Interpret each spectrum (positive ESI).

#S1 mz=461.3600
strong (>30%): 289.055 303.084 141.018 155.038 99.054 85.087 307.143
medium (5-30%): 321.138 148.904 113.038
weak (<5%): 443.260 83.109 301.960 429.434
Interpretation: Tentative composition C29H49O4+. A better scan would help confirm this. Much of the strong signal is not assigned to this ion. tR 16.5 min.

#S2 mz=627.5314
strong (>30%): 341.304 [C21H41O3+] 627.533 [precursor]
medium (5-30%): 95.085 [C7H11+] 119.085 [C9H11+] 203.179 [C15H23+] 91.054 [C7H7+] 109.101 [C8H13+] 133.101 [C10H13+] 105.070 [C8H9+] 93.069 [C7H9+] 395.315 [C24H43O4+] 97.101 [C7H13+] 123.117 [C9H15+] 121.101 [C9H13+] 131.085 [C10H11+] 147.117 [C11H15+] 117.070 [C9H9+] 107.085 [C8H11+] 269.226 [C20H29+] 267.268 [C18H35O+] 171.117 [C13H15+] 161.132 [C12H17+]
Interpretation: Tentative composition C41H71O4+. tR 16.5 min.

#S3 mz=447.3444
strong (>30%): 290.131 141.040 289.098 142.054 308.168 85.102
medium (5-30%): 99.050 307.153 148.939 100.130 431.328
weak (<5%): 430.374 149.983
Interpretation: Tentative composition C28H47O4+. A better scan would help confirm this. Much of the strong signal is not assigned to this ion. tR 16.7 min.

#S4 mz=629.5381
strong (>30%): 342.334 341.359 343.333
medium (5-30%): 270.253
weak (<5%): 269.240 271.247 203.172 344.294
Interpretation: Tentative composition C41H71O4+. The selected precursor is its M+2 isotope peak. tR 16.7 min.

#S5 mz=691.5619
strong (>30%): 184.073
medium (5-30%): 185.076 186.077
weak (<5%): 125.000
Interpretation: Reads as inorganic or metal-containing ion. A better scan would help confirm this. Estimated probability 0.78. tR 16.8 min.

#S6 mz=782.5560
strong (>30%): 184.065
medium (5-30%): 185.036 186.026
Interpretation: Tentative composition C44H79NO8P+. The selected precursor is its M+2 isotope peak. tR 17.1 min.

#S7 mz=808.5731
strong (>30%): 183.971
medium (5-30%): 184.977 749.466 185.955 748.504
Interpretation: Tentative composition C46H81NO8P+. The selected precursor is its M+2 isotope peak. tR 17.4 min.

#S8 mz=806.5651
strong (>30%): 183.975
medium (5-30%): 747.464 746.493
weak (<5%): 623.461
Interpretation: Tentative composition C46H81NO8P+. A better scan would help confirm this. Estimated probability 0.73. tR 17.5 min.

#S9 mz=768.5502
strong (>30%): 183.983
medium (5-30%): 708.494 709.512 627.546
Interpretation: Tentative composition C43H79NO8P+. A better scan would help confirm this. Much of the strong signal is not assigned to this ion. tR 17.5 min.

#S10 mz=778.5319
strong (>30%): 595.469 146.982 [C2H5NaO4P+]
medium (5-30%): 573.486 [C37H65O4+] 184.073 719.460 [C39H69NaO8P+ loss of C3H9N] 313.273 [C19H37O3+] 596.473 463.221 [C23H37NaO6P+]
weak (<5%): 778.532 [precursor]
Interpretation: Tentative composition C42H78NNaO8P+. Class: Glycerophospholipids. Estimated probability 0.51. tR 17.7 min.

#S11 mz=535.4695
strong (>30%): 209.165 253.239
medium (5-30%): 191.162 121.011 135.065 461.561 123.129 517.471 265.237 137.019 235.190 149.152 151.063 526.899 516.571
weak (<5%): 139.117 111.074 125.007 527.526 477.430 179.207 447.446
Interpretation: The ion is C34H63O4+. A better scan would help confirm this. tR 17.8 min.

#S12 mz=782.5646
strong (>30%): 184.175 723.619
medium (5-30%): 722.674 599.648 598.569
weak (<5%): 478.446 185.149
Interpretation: Tentative composition C44H81NO8P+. Much of the strong signal is not assigned to this ion. tR 18.8 min.

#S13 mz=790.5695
strong (>30%): 184.007 605.608
medium (5-30%): 649.578 [C44H75NO2+•] 550.367
weak (<5%): 662.643 731.573 502.392
Interpretation: A weak lead: PC O-38:7, C46H80NO7P, [M+H]+. A better scan would help confirm this. Estimated probability 0.70. tR 19.0 min.

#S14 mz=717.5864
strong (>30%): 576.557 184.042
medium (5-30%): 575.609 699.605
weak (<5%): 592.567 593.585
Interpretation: Likely the lipid PE-Cer 38:1;O2 (C40H81N2O6P, [M+H]+). Estimated probability 0.78. tR 19.2 min.

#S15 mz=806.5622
strong (>30%): 623.500 747.491 [C41H73NaO8P+ loss of C3H9N] 146.981 [C2H5NaO4P+]
medium (5-30%): 601.518 [C39H69O4+] 806.565 [precursor] 184.073
weak (<5%): 491.252
Interpretation: Tentative composition C44H82NNaO8P+. A better scan would help confirm this. Estimated probability 0.73. tR 19.3 min.

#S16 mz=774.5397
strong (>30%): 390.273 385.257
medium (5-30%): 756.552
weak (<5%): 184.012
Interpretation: Tentative composition C45H77NO7P+. tR 19.6 min.

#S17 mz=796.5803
strong (>30%): 184.028 [C8H9O3P+•] 753.527 [C42H76NO8P+•]
medium (5-30%): 655.520 [C42H72O3P+ loss of C3H11NO5] 737.542 673.563
weak (<5%): 412.273 736.582
Interpretation: C45H83NO8P+; most likely C45H82NO8P as [M+H]+. No structure assigned. Class: Glycerophospholipids. A better scan would help confirm this. Estimated probability 0.86. tR 19.6 min.

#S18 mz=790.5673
strong (>30%): 731.497 [C41H73NaO7P+ loss of C3H9N] 732.500 607.505
medium (5-30%): 608.508 146.982 [C2H5NaO4P+] 790.570 [precursor] 585.523 [C39H69O3+] 586.527
Interpretation: C44H82NNaO7P+; most likely C44H82NO7P as [M+Na]+. No structure assigned. Class: Glycerophospholipids. Estimated probability 0.72. tR 19.7 min.

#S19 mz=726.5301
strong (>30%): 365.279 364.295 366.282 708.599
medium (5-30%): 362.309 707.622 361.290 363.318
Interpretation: Tentative composition C41H75NO7P+. The selected precursor is its M+2 isotope peak. tR 19.9 min.

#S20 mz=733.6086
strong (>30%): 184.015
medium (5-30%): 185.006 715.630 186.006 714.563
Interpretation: Tentative composition C41H84N2O6P+. The selected precursor is its M+2 isotope peak. Estimated probability 0.70. tR 20.1 min.

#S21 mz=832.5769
strong (>30%): 649.515 146.981 [C2H5NaO4P+]
medium (5-30%): 773.506 [C43H75NaO8P+ loss of C3H9N] 627.533 [C41H71O4+] 341.304 [C21H41O3+]
weak (<5%): 489.236 [C25H39NaO6P+] 832.580 [precursor] 184.073
Interpretation: A weak lead: PC 38:4, C46H84NO8P, [M+Na]+. Estimated probability 0.50. tR 20.5 min.

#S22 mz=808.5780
strong (>30%): 625.514 749.506 [C41H75NaO8P+ loss of C3H9N] 146.981 [C2H5NaO4P+] 808.580 [precursor]
medium (5-30%): 603.533 [C39H71O4+]
weak (<5%): 321.674 196.884 600.271 264.254 666.929 110.946 704.547 488.925
Interpretation: The ion is C44H84NNaO8P+. Class: Glycerophospholipids. Estimated probability 0.95. tR 20.6 min.

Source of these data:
Species: Homo sapiens
Mass spectrometer: LTQ Velos ETD
Study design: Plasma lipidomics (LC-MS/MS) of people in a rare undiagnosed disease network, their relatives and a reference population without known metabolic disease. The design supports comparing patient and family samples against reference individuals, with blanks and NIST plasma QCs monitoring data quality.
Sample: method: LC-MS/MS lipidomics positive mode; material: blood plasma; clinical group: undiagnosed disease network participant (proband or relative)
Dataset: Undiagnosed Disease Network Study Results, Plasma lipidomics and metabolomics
